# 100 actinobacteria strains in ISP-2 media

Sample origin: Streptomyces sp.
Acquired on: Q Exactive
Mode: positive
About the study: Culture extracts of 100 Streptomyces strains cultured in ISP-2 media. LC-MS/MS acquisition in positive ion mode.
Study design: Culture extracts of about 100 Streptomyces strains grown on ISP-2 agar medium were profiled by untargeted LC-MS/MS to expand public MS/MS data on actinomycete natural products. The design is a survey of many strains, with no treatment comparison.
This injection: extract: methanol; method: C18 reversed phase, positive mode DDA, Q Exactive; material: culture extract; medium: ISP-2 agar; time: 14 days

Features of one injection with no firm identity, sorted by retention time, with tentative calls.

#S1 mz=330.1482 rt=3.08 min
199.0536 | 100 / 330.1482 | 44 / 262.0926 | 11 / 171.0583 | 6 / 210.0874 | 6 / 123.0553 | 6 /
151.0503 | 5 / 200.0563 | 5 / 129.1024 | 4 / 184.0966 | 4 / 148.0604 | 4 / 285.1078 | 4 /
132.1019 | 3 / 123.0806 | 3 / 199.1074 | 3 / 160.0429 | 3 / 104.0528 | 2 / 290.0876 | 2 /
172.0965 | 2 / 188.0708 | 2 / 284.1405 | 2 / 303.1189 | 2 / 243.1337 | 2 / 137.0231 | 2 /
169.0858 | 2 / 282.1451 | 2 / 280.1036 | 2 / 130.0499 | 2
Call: Tentative composition C14H24N3O4S+. (p = 0.54).
Annotated peaks: 330.1482 = C14H24N3O4S+ (precursor); 210.0874 = C9H12N3O3+; 199.0536 = C8H11N2O2S+; 171.0583 = C7H11N2OS+; 151.0503 = C7H7N2O2+; 123.0553 = C6H7N2O+

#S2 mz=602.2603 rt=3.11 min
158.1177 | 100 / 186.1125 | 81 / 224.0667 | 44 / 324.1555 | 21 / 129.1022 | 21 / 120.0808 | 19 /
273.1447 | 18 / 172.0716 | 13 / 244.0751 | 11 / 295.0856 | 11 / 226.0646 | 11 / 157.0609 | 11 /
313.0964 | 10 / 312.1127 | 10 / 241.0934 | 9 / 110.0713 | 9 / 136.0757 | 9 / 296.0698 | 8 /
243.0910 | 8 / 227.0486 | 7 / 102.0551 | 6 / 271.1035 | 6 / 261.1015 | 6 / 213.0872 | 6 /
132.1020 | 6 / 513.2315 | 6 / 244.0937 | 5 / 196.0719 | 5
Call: Fragments with one fitting formula: 158.1177 C8H16NO2+, 157.0609 C6H9N2O3+, 132.1020 C6H14NO2+, 120.0808 C8H10N+, 102.0551 C4H8NO2+. Commonly read as 120.0808 (phenylalanine immonium), though other structures fit.

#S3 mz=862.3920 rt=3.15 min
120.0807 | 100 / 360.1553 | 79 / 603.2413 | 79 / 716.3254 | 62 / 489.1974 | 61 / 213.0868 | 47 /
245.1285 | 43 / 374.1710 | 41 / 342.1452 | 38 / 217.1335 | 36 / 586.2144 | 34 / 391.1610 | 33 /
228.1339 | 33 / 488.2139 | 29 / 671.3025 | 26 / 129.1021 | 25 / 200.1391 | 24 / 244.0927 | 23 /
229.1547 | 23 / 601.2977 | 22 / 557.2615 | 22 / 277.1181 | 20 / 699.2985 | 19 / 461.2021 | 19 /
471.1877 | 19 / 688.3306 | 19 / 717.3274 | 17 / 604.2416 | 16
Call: Fragments with one fitting formula: 120.0807 C8H10N+. Commonly read as 120.0807 (phenylalanine immonium), though other structures fit.
